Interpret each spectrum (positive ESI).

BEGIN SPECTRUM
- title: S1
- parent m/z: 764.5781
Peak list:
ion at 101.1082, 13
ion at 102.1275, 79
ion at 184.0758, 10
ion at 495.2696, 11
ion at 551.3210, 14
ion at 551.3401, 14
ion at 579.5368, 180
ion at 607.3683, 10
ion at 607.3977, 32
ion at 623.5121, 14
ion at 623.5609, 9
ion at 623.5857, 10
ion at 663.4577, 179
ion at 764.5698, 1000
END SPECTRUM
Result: By mass alone: 102.1275 C6H16N+, 101.1082 C5H13N2+. No confident formula. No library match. tR 7.7 min.

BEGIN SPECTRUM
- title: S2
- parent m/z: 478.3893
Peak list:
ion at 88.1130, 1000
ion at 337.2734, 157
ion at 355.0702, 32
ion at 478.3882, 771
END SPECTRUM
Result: Composition C29H52NO4+; not identified further. A better scan would help confirm this. tR 6.0 min.

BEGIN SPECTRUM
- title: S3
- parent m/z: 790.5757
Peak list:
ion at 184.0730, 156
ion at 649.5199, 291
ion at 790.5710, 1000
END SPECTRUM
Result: Likely the lipid PC O-38:7 (C46H80NO7P, [M+H]+). tR 6.5 min.

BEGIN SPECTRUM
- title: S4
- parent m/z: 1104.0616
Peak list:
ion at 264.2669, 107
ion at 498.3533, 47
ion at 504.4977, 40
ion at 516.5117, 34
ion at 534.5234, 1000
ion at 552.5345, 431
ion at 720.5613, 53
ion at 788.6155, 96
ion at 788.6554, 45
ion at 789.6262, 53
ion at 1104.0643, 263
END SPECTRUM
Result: Tentative composition C70H139N2O6+. Some main peaks are unassigned, so the spectrum may be mixed. tR 7.3 min.

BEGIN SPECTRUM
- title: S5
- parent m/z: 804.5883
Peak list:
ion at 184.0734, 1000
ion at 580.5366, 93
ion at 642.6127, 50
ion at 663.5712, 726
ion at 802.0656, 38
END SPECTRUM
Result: Neutral losses: C2H8NO4P to 663.5712. Tentative composition C47H83NO7P+. A better scan would help confirm this. tR 7.3 min.

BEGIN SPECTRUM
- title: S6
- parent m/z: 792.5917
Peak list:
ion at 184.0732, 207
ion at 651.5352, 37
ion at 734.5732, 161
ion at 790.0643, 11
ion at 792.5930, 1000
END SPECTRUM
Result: C46H83NO7P+; most likely C46H82NO7P as [M+H]+. No structure assigned. Class: Glycerophospholipids. tR 6.5 min.

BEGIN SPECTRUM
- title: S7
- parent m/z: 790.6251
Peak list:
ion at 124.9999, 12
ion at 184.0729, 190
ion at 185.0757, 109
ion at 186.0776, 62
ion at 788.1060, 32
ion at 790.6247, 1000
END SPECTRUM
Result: Tentative composition C44H87NO8P+. The selected precursor is its M+2 isotope peak. tR 7.3 min.

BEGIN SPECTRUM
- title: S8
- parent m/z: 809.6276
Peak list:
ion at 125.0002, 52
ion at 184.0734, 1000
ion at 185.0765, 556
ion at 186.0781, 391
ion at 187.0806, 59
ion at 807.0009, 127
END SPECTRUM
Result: Tentative composition C47H87NO7P+. The selected precursor is its M+1 isotope peak. tR 6.1 min.

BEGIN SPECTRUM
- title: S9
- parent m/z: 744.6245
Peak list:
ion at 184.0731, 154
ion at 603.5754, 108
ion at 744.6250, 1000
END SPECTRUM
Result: Tentative composition C43H87NO6P+. tR 7.7 min.

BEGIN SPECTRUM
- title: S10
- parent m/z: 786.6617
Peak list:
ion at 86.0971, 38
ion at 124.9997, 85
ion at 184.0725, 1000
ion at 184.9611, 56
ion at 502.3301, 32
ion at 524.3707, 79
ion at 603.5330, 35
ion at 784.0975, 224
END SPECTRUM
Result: Tentative composition C45H90N2O6P+. The selected precursor is its M+1 isotope peak. tR 7.0 min.

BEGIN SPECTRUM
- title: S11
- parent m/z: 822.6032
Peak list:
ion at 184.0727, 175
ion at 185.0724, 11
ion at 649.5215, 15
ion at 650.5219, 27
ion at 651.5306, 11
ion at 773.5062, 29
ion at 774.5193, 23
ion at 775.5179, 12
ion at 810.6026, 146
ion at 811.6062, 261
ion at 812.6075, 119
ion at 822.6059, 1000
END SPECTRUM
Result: Tentative composition C47H85NO8P+. tR 6.8 min.

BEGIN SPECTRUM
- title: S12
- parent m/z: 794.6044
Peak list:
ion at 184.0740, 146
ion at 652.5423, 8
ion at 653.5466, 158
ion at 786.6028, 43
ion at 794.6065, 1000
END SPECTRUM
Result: Likely the lipid PC O-38:5 (C46H84NO7P, [M+H]+). tR 7.0 min.

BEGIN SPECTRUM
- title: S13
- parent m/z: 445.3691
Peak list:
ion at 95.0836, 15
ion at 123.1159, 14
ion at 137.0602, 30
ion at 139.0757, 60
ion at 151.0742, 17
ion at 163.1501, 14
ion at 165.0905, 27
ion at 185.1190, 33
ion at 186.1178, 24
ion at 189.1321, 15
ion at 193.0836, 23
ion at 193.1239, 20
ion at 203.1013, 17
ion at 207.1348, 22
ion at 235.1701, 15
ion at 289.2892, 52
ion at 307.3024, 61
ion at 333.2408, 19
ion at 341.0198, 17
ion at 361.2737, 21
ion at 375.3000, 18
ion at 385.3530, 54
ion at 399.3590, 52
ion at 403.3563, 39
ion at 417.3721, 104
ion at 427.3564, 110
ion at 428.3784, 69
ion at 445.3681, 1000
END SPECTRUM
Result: Neutral losses: H2O to 427.3564, CO to 417.3721, C2H2O to 403.3563. Composition C29H49O3+; not identified further. A better scan would help confirm this. tR 6.0 min.
Possible structures for C29H48O3 [M+H]+ (probability): CC(=CCC1=C(C)C(=O)C2(C)OC2(C)C1=O)CCCC(C)CCCC(C)CCCC(C)C: 0.07; Cc1c(C)c2c(c(C=O)c1O)CCC(C)(CCCC(C)CCCC(C)CCCC(C)C)O2: 0.03; other: 0.90

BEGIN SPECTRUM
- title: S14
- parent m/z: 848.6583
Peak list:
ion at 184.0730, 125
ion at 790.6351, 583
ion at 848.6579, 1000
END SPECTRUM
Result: Tentative composition C50H91NO7P+. A better scan would help confirm this. tR 7.7 min.

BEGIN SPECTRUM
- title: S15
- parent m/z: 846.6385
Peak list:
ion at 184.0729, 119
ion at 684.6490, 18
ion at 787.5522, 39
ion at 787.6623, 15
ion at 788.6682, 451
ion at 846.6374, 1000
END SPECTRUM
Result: Tentative composition C48H90NNaO7P+. A better scan would help confirm this. tR 7.7 min.

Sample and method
Organism or sample type: Mus musculus
Sample metadata: material: plasma; strain: C57BL/6; time: 24 weeks of age; treatment: high-fat diet, diet reversed to control
Title: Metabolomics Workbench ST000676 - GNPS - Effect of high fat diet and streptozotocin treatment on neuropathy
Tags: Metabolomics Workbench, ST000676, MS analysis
